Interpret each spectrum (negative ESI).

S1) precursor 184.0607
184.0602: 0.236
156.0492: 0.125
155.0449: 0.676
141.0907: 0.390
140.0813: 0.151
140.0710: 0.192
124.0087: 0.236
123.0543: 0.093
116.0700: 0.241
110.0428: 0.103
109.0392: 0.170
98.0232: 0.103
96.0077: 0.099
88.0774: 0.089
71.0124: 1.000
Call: Ion formula probably C8H10NO4-. tR 112 s. CE 30.

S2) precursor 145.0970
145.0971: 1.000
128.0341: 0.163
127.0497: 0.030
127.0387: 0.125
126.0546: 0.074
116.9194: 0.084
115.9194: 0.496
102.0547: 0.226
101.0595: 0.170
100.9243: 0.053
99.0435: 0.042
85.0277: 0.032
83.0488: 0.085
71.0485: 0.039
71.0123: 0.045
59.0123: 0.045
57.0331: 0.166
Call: C6H13N2O2-; most likely C6H14N2O2 as [M-H]-. No structure assigned. The spectrum may be mixed. tR 113 s. CE 30.

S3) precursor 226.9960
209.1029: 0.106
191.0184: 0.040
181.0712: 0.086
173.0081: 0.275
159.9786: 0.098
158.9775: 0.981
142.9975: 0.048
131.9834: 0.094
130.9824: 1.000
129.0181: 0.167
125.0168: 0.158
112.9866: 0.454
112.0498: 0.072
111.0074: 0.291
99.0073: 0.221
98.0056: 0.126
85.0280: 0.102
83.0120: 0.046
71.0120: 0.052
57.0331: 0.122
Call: Ion formula probably C6H8ClO7-. This scan alone may not settle the call. Some main peaks are unassigned, so the spectrum may be mixed. tR 113 s. CE 30.

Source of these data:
Organism or sample type: Mus musculus
Acquired on: Thermo Q Exactive Orbitrap
Strain: C57BL/6
Treatment: sham surgery
Method: negative mode
Material: kidney
Time: day 21 after surgery
This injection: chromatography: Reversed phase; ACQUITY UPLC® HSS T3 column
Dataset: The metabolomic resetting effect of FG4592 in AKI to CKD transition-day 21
